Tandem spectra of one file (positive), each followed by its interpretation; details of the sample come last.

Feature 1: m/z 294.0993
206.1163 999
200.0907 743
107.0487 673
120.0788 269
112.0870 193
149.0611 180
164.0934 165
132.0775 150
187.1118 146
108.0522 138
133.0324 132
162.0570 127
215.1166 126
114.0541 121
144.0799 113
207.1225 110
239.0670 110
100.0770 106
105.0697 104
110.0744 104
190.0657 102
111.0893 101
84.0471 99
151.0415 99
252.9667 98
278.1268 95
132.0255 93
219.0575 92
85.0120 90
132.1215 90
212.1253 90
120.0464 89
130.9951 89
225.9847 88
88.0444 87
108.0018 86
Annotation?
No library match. Formula: undetermined. Mass differences fit C5H8O4 to 162.0570. Low-mass fragments fit 144.0799 C10H10N+, 105.0697 C8H9+. Retention 56 s.

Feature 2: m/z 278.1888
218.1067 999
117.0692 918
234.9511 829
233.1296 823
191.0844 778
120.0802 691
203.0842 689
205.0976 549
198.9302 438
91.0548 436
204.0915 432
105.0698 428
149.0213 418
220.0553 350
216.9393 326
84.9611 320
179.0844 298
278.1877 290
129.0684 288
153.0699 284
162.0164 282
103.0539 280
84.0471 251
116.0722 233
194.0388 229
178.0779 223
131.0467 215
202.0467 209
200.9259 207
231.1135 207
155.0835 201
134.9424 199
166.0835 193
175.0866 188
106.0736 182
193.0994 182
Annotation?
The ion is C20H24N+. Some main peaks are unassigned, so the spectrum may be mixed. Retention 57 s.

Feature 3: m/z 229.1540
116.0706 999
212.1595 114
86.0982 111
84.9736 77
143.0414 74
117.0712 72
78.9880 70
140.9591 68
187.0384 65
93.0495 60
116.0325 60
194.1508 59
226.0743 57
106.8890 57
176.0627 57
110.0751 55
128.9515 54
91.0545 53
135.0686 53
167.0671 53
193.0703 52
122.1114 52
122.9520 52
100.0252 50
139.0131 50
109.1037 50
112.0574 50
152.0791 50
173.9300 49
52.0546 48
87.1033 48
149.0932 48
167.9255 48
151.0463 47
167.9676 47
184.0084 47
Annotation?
Ion formula probably C11H21N2O3+. Confidence 0.56. Retention 58 s.
Peak formulas, by exact mass: 91.0545 = C7H7+ loss of C4H14N2O3 | 116.0325 = C4H6NO3+ loss of C7H15N | 116.0706 = C5H10NO2+ loss of C6H11NO

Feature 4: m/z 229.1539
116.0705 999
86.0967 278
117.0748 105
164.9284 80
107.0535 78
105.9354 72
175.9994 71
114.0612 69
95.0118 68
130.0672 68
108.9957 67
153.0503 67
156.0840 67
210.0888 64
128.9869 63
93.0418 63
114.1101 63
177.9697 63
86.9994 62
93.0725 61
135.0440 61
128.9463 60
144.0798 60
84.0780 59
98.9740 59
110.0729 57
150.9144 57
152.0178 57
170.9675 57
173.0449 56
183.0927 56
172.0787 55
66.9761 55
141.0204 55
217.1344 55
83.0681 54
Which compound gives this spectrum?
C11H21N2O3+; most likely C11H20N2O3 as [M+H]+. No structure assigned. Confidence 0.82. Retention 60 s.
Peak formulas, by exact mass: 86.0967 = C5H12N+ loss of C6H9NO3 | 95.0118 = C5H3O2+ loss of C6H18N2O | 116.0705 = C5H10NO2+ loss of C6H11NO | 144.0798 = C10H10N+ loss of CH11NO3

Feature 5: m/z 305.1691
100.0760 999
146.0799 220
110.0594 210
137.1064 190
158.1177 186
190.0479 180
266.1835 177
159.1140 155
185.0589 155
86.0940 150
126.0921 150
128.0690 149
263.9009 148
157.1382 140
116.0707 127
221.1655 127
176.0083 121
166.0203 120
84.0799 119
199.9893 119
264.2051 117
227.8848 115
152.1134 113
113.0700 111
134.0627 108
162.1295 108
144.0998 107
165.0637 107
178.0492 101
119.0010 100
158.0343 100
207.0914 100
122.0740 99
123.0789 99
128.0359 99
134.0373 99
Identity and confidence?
C13H25N2O6+; most likely C13H24N2O6 as [M+H]+. No structure assigned. This scan alone may not settle the call. Confidence 0.77. Retention 60 s.
Peak formulas, by exact mass: 84.0799 = C5H10N+ | 100.0760 = C5H10NO+ | 110.0594 = C6H8NO+ loss of C7H17NO5 | 113.0700 = C5H9N2O+ loss of C8H16O5 | 116.0707 = C5H10NO2+ loss of C8H15NO4 | 123.0789 = C8H11O+ loss of C5H14N2O5 | 126.0921 = C7H12NO+ loss of C6H13NO5 | 128.0690 = C6H10NO2+ loss of C7H15NO4 | 137.1064 = C8H13N2+ loss of C5H12O6 | 146.0799 = C6H12NO3+ loss of C7H13NO3 | 158.1177 = C8H16NO2+ loss of C5H9NO4

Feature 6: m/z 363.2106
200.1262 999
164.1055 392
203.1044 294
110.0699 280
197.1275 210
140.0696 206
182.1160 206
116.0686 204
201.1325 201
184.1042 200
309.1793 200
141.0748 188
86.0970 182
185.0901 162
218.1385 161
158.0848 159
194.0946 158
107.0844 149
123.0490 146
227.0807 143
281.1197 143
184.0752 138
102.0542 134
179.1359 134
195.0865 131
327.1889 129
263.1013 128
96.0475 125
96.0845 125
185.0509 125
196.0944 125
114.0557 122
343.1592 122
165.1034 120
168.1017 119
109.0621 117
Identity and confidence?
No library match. Formula: undetermined. Mass differences fit 2 H2O to 327.1889, 3 H2O to 309.1793. Low-mass fragments fit 114.0557 C5H8NO2+, 102.0542 C4H8NO2+, 86.0970 C5H12N+. Retention 64 s.

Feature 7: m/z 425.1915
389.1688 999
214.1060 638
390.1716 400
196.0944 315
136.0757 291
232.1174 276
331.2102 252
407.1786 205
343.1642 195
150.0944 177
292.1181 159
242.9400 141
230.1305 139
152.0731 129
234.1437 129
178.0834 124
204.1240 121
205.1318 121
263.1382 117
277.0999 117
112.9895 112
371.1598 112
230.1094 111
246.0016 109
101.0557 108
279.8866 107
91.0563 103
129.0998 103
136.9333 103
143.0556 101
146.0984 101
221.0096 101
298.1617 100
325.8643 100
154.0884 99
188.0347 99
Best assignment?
C20H29N2O8+; most likely C20H28N2O8 as [M+H]+. No structure assigned. This scan alone may not settle the call. Confidence 0.91. Retention 70 s.
Peak formulas, by exact mass: 136.0757 = C8H10NO+ | 188.0347 = C10H6NO3+ | 204.1240 = C9H18NO4+ | 205.1318 = C12H17N2O+ | 214.1060 = C10H16NO4+ | 232.1174 = C10H18NO5+ loss of C10H11NO3 | 263.1382 = C14H19N2O3+ loss of C6H10O5 | 277.0999 = C10H17N2O7+ loss of C10H12O | 292.1181 = C15H18NO5+ loss of C5H11NO3 | 343.1642 = C19H23N2O4+ loss of CH6O4 | 371.1598 = C20H23N2O5+ loss of 3 H2O | 389.1688 = C20H25N2O6+ loss of 2 H2O | 407.1786 = C20H27N2O7+ loss of H2O
Possible structures for C20H28N2O8 [M+H]+ (probability): O=C(O)C(Cc1ccccc1)NC(=O)C1CCCN1CC(=O)C(O)C(O)C(O)CO (in silico) 0.16 | O=C(O)C(Cc1ccccc1)NC(=O)C1CCCN1CC1(O)OC(CO)C(O)C1O (in silico) 0.06 | not listed 0.78

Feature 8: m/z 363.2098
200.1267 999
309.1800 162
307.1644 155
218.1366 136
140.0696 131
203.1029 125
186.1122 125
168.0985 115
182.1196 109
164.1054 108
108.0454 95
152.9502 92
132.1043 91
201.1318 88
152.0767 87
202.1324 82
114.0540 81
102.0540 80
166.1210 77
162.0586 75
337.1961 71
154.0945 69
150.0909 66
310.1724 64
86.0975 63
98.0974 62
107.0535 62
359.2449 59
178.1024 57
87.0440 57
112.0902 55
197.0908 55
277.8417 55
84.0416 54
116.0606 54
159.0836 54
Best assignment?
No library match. Formula: undetermined. Low-mass fragments fit 102.0540 C4H8NO2+, 98.0974 C6H12N+, 87.0440 C4H7O2+. Retention 71 s.

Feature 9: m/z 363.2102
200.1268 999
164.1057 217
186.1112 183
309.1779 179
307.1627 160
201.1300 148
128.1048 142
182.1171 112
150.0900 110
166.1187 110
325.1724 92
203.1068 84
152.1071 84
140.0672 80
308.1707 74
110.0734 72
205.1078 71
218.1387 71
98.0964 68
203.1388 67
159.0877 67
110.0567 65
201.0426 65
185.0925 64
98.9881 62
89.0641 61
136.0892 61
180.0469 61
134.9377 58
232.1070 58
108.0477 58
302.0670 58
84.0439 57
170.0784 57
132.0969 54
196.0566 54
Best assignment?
Ion formula probably C16H31N2O7+. This scan alone may not settle the call. Confidence 0.73. Retention 75 s.
Peak formulas, by exact mass: 84.0439 = C4H6NO+ | 98.0964 = C6H12N+ | 150.0900 = C9H12NO+ | 152.1071 = C9H14NO+ | 164.1057 = C10H14NO+ loss of C6H17NO6 | 182.1171 = C10H16NO2+ loss of C6H15NO5 | 185.0925 = C8H13N2O3+ loss of C8H18O4 | 186.1112 = C9H16NO3+ loss of C7H15NO4 | 200.1268 = C10H18NO3+ loss of C6H13NO4 | 203.1068 = C13H15O2+ loss of C3H16N2O5 | 203.1388 = C9H19N2O3+ loss of C7H12O4 | 205.1078 = C9H17O5+ loss of C7H14N2O2 | 218.1387 = C10H20NO4+ loss of C6H11NO3 | 308.1707 = C13H26NO7+ loss of C3H5N | 309.1779 = C16H25N2O4+ loss of 3 H2O

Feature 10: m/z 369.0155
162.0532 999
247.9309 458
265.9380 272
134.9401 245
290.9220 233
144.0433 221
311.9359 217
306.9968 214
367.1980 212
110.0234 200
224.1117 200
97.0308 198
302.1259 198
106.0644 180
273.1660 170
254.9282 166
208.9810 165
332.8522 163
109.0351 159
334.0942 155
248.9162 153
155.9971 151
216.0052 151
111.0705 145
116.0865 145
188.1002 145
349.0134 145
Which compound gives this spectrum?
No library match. Formula: undetermined. Low-mass fragments fit 110.0234 C5H4NO2+, 106.0644 C7H8N+. Retention 77 s.

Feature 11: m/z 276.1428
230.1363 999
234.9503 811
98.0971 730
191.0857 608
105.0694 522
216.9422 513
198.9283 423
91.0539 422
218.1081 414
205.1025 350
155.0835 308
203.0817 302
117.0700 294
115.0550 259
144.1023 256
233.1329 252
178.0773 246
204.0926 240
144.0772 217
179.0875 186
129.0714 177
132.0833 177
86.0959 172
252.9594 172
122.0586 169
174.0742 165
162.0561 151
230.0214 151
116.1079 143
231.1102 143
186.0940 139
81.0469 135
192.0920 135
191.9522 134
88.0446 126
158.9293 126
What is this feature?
Ion formula probably C12H22NO6+. This scan alone may not settle the call. Some main peaks are unassigned, so the spectrum may be mixed. Retention 79 s.

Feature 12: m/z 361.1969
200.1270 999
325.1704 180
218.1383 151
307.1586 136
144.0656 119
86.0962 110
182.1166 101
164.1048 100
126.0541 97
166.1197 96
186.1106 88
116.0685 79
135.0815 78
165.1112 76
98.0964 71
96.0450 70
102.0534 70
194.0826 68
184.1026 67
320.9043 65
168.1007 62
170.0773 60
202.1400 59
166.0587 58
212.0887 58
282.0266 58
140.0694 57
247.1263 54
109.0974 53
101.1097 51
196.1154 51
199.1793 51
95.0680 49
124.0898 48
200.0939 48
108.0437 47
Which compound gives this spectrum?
The ion is C16H29N2O7+. This scan alone may not settle the call. Confidence 0.90. Retention 80 s.
Peak formulas, by exact mass: 86.0962 = C5H12N+ | 96.0450 = C5H6NO+ | 98.0964 = C6H12N+ | 102.0534 = C4H8NO2+ | 108.0437 = C6H6NO+ | 126.0541 = C6H8NO2+ | 140.0694 = C7H10NO2+ | 144.0656 = C6H10NO3+ | 165.1112 = C7H17O4+ loss of C9H12N2O3 | 168.1007 = C9H14NO2+ loss of C7H15NO5 | 182.1166 = C10H16NO2+ loss of C6H13NO5 | 186.1106 = C9H16NO3+ loss of C7H13NO4 | 199.1793 = C11H23N2O+ loss of C5H6O6 | 200.1270 = C10H18NO3+ loss of C6H11NO4 | 218.1383 = C10H20NO4+ loss of C6H9NO3 | 247.1263 = C10H19N2O5+ loss of C6H10O2

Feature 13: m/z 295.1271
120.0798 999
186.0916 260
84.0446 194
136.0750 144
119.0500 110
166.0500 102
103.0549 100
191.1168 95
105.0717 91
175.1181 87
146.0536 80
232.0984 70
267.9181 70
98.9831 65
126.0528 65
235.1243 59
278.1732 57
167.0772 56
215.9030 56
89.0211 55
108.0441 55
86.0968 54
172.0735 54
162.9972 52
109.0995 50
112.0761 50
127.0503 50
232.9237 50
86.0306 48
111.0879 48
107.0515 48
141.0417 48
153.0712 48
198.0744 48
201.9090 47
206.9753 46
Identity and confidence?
Ion formula probably C14H19N2O5+. Class: Carboxylic acids and derivatives. Confidence 0.69. Retention 85 s.
Peak formulas, by exact mass: 84.0446 = C4H6NO+ | 86.0968 = C5H12N+ | 103.0549 = C8H7+ loss of C6H12N2O5 | 108.0441 = C6H6NO+ loss of C8H13NO4 | 109.0995 = C8H13+ loss of C6H6N2O5 | 112.0761 = C6H10NO+ loss of C8H9NO4 | 119.0500 = C8H7O+ loss of C6H12N2O4 | 120.0798 = C8H10N+ loss of C6H9NO5 | 127.0503 = C5H7N2O2+ loss of C9H12O3 | 136.0750 = C8H10NO+ loss of C6H9NO4 | 166.0500 = C8H8NO3+ loss of C6H11NO2 | 186.0916 = C12H12NO+ loss of C2H7NO4 | 191.1168 = C11H15N2O+ loss of C3H4O4 | 198.0744 = C9H12NO4+ loss of C5H7NO
Possible structures for C14H18N2O5 [M+H]+ (probability): Glutamylphenylalanine, NC(CCC(=O)NC(Cc1ccccc1)C(=O)O)C(=O)O 0.28 | not listed 0.72

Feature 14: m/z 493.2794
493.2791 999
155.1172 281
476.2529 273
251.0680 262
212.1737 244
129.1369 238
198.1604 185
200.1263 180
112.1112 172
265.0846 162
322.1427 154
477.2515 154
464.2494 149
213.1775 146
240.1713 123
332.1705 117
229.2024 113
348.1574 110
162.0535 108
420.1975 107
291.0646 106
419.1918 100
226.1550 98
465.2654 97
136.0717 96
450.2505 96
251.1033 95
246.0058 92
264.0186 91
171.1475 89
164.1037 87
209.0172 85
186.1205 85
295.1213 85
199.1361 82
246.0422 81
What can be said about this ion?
Ion formula probably C28H37N4O4+. This spectrum alone may not be enough to confirm it. Confidence 0.62. Retention 89 s.
Peak formulas, by exact mass: 112.1112 = C7H14N+ | 129.1369 = C7H17N2+ | 136.0717 = C3H10N3O3+ | 155.1172 = C8H15N2O+ | 162.0535 = C9H8NO2+ | 171.1475 = C9H19N2O+ | 198.1604 = C10H20N3O+ | 200.1263 = C10H18NO3+ | 212.1737 = C11H22N3O+ | 226.1550 = C11H20N3O2+ | 229.2024 = C11H25N4O+ | 251.1033 = C12H15N2O4+ | 265.0846 = C17H13O3+ | 291.0646 = C18H11O4+ | 322.1427 = C20H20NO3+ loss of C8H17N3O | 348.1574 = C22H22NO3+ loss of C6H15N3O | 419.1918 = C25H27N2O4+ loss of C3H10N2 | 464.2494 = C27H34N3O4+ loss of CH3N | 476.2529 = C28H34N3O4+ loss of NH3 | 477.2515 = C27H33N4O4+ loss of CH4 | 493.2791 = C28H37N4O4+ precursor
Possible structures for C28H36N4O4 [M+H]+ (probability): O=C1C2c3cc(ccc3OC2c2ccc(O)cc2)C2CC(O)=NCCCN1CCCCNCCCN2 0.22 | O=C1CC2NCCCNCCCCN(CCCN1)C(=O)C=Cc1ccc(O)c(c1)Oc1ccc2cc1 0.05 | O=C1CC2NCCCNCCCCN(CCCN1)C(=O)C1c3c(cccc32)OC1c1ccc(O)cc1 0.03 | not listed 0.70

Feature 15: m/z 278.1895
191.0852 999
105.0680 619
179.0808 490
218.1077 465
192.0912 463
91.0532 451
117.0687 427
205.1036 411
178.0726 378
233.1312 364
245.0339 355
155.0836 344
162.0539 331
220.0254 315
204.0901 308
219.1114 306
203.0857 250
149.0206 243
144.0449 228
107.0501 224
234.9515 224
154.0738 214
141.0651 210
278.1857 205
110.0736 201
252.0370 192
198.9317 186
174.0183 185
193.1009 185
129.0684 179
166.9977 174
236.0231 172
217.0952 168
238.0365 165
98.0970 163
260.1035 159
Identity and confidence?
The ion is C20H24N+. Some main peaks are unassigned, so the spectrum may be mixed. Retention 91 s.

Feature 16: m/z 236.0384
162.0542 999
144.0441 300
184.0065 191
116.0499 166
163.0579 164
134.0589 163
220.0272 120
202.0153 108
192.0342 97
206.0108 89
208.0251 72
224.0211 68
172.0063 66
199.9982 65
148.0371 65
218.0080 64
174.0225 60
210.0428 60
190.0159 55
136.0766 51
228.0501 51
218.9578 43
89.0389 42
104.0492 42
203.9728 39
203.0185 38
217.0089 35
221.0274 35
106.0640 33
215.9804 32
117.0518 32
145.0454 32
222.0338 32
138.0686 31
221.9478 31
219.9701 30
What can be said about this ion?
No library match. Candidate ion formulas, none certain: C8H11FNO4S+ (59% of fragment height); C11H10NO3S+ (47% of fragment height). Low-mass fragments fit 116.0499 C8H6N+. Retention 95 s.

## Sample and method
Species: Mus musculus
MS platform: maXis
Time: day of treatment: d5
Treatment: 3SL in drinking water
Treatment stage: Treatment
Method: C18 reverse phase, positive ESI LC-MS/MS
Material: feces
Repository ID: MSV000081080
